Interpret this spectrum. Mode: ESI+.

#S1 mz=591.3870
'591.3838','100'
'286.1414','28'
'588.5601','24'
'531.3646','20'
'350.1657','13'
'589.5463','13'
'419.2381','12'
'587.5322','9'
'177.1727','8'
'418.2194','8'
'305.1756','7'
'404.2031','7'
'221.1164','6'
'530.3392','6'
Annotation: Losses from the precursor: C2H4O2 to 531.3646. Elutes at 569 s.

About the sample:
Organism: Homo sapiens
Acquired on: maXis
Material: sputum
Extract: ethyl acetate and methanol
Method: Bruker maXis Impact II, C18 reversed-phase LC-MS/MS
Clinical group: cystic fibrosis
Project: Longitudinal CF Sputum Samples
MassIVE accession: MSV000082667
